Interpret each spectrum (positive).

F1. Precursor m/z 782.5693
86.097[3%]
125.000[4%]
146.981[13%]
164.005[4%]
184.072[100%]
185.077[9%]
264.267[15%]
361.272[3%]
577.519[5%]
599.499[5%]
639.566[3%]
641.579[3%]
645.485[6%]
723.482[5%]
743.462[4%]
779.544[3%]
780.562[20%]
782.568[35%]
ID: Tentatively the lipid PC 36:4 (C44H80NO8P, [M+H]+). This scan alone may not settle the call. tR 12.8 min.

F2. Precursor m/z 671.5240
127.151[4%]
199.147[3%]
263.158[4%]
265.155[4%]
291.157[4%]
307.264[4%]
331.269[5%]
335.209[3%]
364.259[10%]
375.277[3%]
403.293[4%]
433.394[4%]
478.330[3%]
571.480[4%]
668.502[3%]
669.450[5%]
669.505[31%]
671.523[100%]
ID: Unassigned. tR 12.8 min.

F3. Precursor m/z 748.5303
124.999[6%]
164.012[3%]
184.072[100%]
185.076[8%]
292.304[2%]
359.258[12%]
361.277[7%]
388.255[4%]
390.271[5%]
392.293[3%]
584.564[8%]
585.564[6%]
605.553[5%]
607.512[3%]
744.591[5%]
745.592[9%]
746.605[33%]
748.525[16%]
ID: The ion is C43H75NO7P+. Class: Glycerophospholipids. This scan alone may not settle the call. tR 12.9 min.

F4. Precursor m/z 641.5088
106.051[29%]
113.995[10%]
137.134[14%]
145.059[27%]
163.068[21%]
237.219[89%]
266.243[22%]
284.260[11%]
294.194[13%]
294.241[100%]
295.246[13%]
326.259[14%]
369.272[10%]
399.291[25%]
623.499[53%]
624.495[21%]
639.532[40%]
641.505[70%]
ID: Neutral losses: H2O to 623.499. Likely formula C36H68N2O7 ([M+H]+, ion C36H69N2O7+). Class: Carboxylic acids and derivatives. tR 12.9 min.
Chance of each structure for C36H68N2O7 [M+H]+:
  CC(C)CCCCCCCCCCCC(=O)OC(CCCCCCCCCCC(C)C)CC(=O)NCC(=O)NC(CO)C(=O)O, p=20%
  NAGlySer 15:0/16:0, CCCCCCCCCCCCCCC(=O)OC(CCCCCCCC)CCCCCCC(=O)NCC(=O)NC(CO)C(=O)O, p=19%
  Topostin D (D640), CCCCCCCCCCCCCC(CC(=O)NCC(=O)NC(CO)C(=O)O)OC(=O)CCCCCCCCCCCC(C)C, p=14%
  not listed, p=47%

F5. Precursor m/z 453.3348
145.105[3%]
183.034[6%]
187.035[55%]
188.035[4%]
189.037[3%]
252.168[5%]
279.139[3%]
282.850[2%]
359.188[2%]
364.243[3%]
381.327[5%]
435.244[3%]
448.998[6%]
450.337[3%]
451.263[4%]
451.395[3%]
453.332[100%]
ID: Ion formula probably C30H45O3+. This scan alone may not settle the call. tR 12.9 min.

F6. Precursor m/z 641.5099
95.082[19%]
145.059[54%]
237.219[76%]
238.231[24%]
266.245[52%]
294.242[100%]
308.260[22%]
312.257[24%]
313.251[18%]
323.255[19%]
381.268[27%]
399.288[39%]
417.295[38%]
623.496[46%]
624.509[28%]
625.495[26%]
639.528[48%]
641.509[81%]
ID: Neutral losses: H2O to 623.496. Fragment formulas: 294.242 C18H32NO2+, 266.245 C17H32NO+, 237.219 C16H29O+, 145.059 C5H9N2O3+. Likely formula C36H68N2O7 ([M+H]+, ion C36H69N2O7+). Class: Carboxylic acids and derivatives. tR 12.9 min.
Chance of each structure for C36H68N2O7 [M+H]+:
  NAGlySer 15:0/16:0, CCCCCCCCCCCCCCC(=O)OC(CCCCCCCC)CCCCCCC(=O)NCC(=O)NC(CO)C(=O)O, p=29%
  CC(C)CCCCCCCCCCCC(=O)OC(CCCCCCCCCCC(C)C)CC(=O)NCC(=O)NC(CO)C(=O)O, p=24%
  Topostin D (D640), CCCCCCCCCCCCCC(CC(=O)NCC(=O)NC(CO)C(=O)O)OC(=O)CCCCCCCCCCCC(C)C, p=10%
  not listed, p=37%

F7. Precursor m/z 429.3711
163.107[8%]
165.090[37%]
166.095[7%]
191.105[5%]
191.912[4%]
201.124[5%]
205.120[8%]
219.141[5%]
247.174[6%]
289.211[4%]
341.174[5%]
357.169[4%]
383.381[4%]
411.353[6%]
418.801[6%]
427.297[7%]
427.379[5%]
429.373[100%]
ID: Assigned ions: 205.120 C13H17O2+, 165.090 C10H13O2+. Ion formula probably C29H49O2+. tR 12.9 min.

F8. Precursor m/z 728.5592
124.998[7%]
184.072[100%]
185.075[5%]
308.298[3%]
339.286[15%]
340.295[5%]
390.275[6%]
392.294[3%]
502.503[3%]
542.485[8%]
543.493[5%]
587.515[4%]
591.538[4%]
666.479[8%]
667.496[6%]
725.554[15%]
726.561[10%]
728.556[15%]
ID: Main product ions: 666.479 C38H69NO6P+, 339.286 C21H39O3+, 184.072 C5H15NO4P+, 124.998 C2H6O4P+. Likely formula C41H78NO7P ([M+H]+, ion C41H79NO7P+). Class: Glycerophospholipids. tR 12.9 min.

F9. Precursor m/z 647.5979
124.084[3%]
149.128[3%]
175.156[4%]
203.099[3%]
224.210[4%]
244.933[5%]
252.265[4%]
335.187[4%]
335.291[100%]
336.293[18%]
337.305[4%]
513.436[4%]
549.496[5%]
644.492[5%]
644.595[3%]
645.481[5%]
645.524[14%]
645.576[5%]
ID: Ion formula probably C40H80NaO4+. This ion alone may not settle the call. tR 12.9 min.

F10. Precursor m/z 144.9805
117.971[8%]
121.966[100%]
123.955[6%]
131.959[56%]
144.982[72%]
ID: Likely inorganic or metal-containing ion. This scan alone may not settle the call. tR 13.0 min.

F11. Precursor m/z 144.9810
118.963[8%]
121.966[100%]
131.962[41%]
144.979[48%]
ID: Likely inorganic or metal-containing ion. tR 13.0 min.

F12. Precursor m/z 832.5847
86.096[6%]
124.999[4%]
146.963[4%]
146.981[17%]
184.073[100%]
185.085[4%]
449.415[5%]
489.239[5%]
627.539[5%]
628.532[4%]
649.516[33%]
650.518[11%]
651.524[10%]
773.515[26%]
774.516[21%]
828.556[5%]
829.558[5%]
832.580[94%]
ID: Neutral losses: C3H9N to 773.515. Fragment formulas: 449.415 C33H53+, 146.981 C2H5NaO4P+, 86.096 C5H12N+. Ion formula probably C46H84NNaO8P+. Class: Glycerophospholipids. tR 13.0 min.

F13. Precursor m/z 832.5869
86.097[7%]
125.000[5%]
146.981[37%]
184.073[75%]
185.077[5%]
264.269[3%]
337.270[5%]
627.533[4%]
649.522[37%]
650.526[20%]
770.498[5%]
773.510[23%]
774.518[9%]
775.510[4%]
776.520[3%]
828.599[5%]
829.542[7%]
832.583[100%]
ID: Neutral losses: C3H9N to 773.510. Assigned ions: 776.520 C42H76NNaO8P+, 773.510 C43H75NaO8P+, 264.269 C18H34N+, 146.981 C2H5NaO4P+, 86.097 C5H12N+. Ion formula probably C46H84NNaO8P+. Class: Glycerophospholipids. tR 13.0 min.

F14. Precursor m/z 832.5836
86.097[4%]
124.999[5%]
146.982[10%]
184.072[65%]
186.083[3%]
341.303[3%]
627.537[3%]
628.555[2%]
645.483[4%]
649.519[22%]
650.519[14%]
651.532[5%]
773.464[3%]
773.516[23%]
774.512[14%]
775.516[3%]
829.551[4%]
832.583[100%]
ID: Peaks explained: 341.303 C21H41O3+, 146.982 C2H5NaO4P+, 86.097 C5H12N+. Ion formula probably C46H84NNaO8P+. Class: Glycerophospholipids. tR 13.0 min.

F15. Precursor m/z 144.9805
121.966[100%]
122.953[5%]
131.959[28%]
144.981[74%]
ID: Likely inorganic or metal-containing ion. This scan alone may not settle the call. tR 13.0 min.

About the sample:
Organism: Mus musculus
Instrument: maXis
Preparation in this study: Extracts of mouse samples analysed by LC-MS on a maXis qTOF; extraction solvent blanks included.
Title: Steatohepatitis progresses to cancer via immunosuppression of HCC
